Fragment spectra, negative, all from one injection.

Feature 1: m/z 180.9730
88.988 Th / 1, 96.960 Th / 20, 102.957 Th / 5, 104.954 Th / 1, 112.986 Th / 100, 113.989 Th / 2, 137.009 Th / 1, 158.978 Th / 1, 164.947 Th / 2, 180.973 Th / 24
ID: Likely inorganic or metal-containing ion.

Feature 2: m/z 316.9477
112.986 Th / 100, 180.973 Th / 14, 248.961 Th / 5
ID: Probably not a sample metabolite as such: salt cluster ion, C5HO6F6Na2-.

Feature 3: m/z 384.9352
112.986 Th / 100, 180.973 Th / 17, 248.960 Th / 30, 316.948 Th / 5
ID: Probably not a sample metabolite as such: salt cluster ion, C6O6F9Na2-.

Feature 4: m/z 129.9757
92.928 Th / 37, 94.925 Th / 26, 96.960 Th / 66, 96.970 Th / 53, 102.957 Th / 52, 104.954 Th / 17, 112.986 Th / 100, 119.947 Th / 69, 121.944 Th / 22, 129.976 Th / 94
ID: Likely inorganic or metal-containing ion.

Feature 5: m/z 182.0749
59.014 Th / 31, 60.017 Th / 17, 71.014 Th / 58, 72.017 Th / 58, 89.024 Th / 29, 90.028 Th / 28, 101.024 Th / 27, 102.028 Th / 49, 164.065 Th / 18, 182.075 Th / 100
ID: Composition C6H13O6-; not identified further. What was isolated is the M+1 isotope of that ion.

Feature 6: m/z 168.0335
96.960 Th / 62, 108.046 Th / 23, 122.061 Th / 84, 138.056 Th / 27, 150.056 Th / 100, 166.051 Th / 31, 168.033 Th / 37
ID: Composition C4H10NO4S-; not identified further. This scan alone may not settle the call. Some main peaks are unassigned, so the spectrum may be mixed.

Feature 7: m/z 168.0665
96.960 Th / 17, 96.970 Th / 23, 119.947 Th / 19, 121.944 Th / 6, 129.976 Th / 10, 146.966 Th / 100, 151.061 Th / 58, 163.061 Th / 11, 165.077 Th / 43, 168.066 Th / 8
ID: Tentative composition C8H10NO3-. Some main peaks are unassigned, so the spectrum may be mixed.

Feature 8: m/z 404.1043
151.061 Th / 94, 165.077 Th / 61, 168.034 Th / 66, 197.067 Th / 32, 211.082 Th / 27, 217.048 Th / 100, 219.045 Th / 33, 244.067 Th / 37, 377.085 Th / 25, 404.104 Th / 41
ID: By mass alone: 165.077 C6H13O5-, 151.061 C5H11O5-.

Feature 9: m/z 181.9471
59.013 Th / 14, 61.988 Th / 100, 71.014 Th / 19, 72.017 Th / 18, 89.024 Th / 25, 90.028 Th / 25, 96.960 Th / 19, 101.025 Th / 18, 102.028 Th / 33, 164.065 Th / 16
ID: Probably not a sample metabolite as such: salt cluster ion, H2NO7PNa-.

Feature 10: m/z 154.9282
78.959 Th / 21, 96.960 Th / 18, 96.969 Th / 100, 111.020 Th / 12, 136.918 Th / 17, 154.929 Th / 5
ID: Likely inorganic or metal-containing ion.

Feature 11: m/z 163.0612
59.013 Th / 36 (C2H3O2-), 61.988 Th / 71, 71.014 Th / 29 (C3H3O2- loss of C3H8O3), 85.029 Th / 55 (C4H5O2- loss of C2H6O3), 101.025 Th / 40 (C4H5O3- loss of C2H6O2), 119.050 Th / 68, 163.062 Th / 100 (precursor)
ID: Composition C6H11O5-; not identified further.

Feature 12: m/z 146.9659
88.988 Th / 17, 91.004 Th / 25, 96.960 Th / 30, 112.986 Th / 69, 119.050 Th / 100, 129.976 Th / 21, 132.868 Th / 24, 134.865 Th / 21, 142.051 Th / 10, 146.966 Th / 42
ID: No confident match or formula.

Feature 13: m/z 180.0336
79.957 Th / 74, 116.072 Th / 58 (C5H10NO2- loss of O2S), 180.034 Th / 100 (precursor)
ID: Ion C5H10NO4S-, likely [M-H]- of C5H11NO4S; structure open.
Chance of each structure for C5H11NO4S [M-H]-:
- CC(C)C(N)C(=O)S(=O)(=O)O (in silico) 15%
- diethylamino(oxo)methanesulfonic acid, CCN(CC)C(=O)S(=O)(=O)O 6%
- Acamprosate, CC(=O)NCCCS(=O)(=O)O 4%
- 2-(propanoylamino)ethanesulfonic acid, CCC(=O)NCCS(=O)(=O)O 3%
- none of these 72%

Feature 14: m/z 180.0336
79.957 Th / 78, 116.072 Th / 62 (C5H10NO2- loss of O2S), 180.034 Th / 100 (precursor)
ID: Ion C5H10NO4S-, likely [M-H]- of C5H11NO4S; structure open.
Chance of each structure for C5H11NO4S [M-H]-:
- CC(C)C(N)C(=O)S(=O)(=O)O (in silico) 15%
- diethylamino(oxo)methanesulfonic acid, CCN(CC)C(=O)S(=O)(=O)O 6%
- Acamprosate, CC(=O)NCCCS(=O)(=O)O 4%
- 2-(propanoylamino)ethanesulfonic acid, CCC(=O)NCCS(=O)(=O)O 3%
- none of these 72%

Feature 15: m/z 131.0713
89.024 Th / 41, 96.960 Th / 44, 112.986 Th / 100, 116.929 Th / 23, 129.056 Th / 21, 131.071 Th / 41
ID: Tentative composition C6H11O3-. Some main peaks are unassigned, so the spectrum may be mixed.

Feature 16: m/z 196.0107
79.957 Th / 100, 132.049 Th / 10 (C5H10NOS- loss of O2S), 196.011 Th / 29 (precursor)
ID: Ion C5H10NO3S2-, likely [M-H]- of C5H11NO3S2; structure open.
Chance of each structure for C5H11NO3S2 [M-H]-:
- CCN(CC)C(=S)S(=O)(=O)O (in silico) 15%
- none of these 85%

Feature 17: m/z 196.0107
79.957 Th / 100, 132.049 Th / 25 (C5H10NOS- loss of O2S), 196.011 Th / 93 (precursor)
ID: Ion C5H10NO3S2-, likely [M-H]- of C5H11NO3S2; structure open.
Chance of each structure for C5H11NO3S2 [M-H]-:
- CCN(CC)C(=S)S(=O)(=O)O (in silico) 15%
- none of these 85%

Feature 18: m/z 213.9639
134.007 Th / 36 (C7H4NS- loss of SO3), 150.002 Th / 9 (C7H4NOS- loss of O2S), 213.964 Th / 100 (precursor)
ID: Tentatively 2-Benzothiazolesulfonic acid, O=S(=O)(O)c1nc2ccccc2s1 (C7H5NO3S2, [M-H]-).
Chance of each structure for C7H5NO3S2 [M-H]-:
- 2-Benzothiazolesulfonic acid, O=S(=O)(O)c1nc2ccccc2s1 64%
- none of these 36%

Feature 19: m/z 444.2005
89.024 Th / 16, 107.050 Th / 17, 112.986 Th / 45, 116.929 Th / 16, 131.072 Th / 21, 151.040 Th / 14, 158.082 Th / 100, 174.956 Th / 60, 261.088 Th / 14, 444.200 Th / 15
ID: By mass alone: 158.082 C7H12NO3-, 131.072 C6H11O3-, 107.050 C7H7O-, 89.024 C3H5O3-.

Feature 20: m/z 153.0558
108.989 Th / 19, 109.066 Th / 100 (C7H9O- loss of CO2), 153.056 Th / 14 (precursor)
ID: Ion C8H9O3-, likely [M-H]- of C8H10O3; structure open.
Chance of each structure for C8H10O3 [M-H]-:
- hexahydrophthalic anhydride, O=C1OC(=O)C2CCCCC12 11%
- none of these 89%

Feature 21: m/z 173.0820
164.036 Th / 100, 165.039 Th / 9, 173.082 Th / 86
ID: Tentative composition C8H13O4-. Some main peaks are unassigned, so the spectrum may be mixed.

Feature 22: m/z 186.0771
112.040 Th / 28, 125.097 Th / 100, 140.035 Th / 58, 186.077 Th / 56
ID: Tentative composition C8H12NO4-.

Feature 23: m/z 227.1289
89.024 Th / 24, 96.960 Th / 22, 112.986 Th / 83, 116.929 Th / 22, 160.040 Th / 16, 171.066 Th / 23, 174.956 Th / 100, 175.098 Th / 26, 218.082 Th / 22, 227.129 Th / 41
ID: Precursor loses C4H8 to 171.066. By mass alone: 171.066 C8H11O4-, 89.024 C3H5O3-.

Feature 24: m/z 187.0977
97.066 Th / 12 (C6H9O- loss of C3H6O3), 125.097 Th / 100 (C8H13O- loss of CH2O3), 187.098 Th / 52 (precursor)
ID: [M-H]- of C9H16O4: Azelaic acid, O=C(O)CCCCCCCC(=O)O. Likely class: Fatty Acyls.
Chance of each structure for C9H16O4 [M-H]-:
- Azelaic acid, O=C(O)CCCCCCCC(=O)O 91%
- none of these 9%

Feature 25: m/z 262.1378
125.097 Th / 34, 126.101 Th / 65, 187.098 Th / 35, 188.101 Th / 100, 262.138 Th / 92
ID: Composition C12H21O6-; not identified further. What was isolated is the M+1 isotope of that ion.

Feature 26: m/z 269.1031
177.056 Th / 100 (C10H9O3- loss of C3H8O3), 195.067 Th / 52 (C10H11O4- loss of C3H6O2)
ID: Composition C13H17O6-; not identified further.

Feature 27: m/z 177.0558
55.019 Th / 23 (C3H3O-), 133.066 Th / 100 (C9H9O- loss of CO2), 177.056 Th / 21 (precursor)
ID: Composition C10H9O3-; not identified further. May be an in-source fragment.

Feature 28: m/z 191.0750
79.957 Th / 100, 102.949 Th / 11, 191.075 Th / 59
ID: Ion C8H15O3S-, likely [M-H]- of C8H16O3S; structure open. Likely class: Organic sulfonic acids and derivatives.
Chance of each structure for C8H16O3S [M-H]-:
- oct-2-ene-1-sulfonic acid, CCCCCC=CCS(=O)(=O)O 16%
- 2-cyclohexylethanesulfonic acid, O=S(=O)(O)CCC1CCCCC1 3%
- none of these 81%

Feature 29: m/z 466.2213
165.129 Th / 100 (C11H17O-), 227.129 Th / 16 (C12H19O4-), 466.221 Th / 83 (precursor)
ID: A weak lead: LPC 12:2;O2, C20H38NO9P, [M-H]-. This scan alone may not settle the call.

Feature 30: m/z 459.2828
73.041 Th / 6 (C2H5N2O-), 103.051 Th / 8 (C3H7N2O2-), 158.119 Th / 25 (C8H16NO2-), 271.203 Th / 4 (C14H27N2O3-), 284.235 Th / 6 (C15H30N3O2-), 385.246 Th / 5 (C18H33N4O5- loss of C3H6O2), 415.257 Th / 40 (C19H35N4O6- loss of C2H4O), 459.283 Th / 100 (precursor)
ID: Tentative composition C21H39N4O7-.
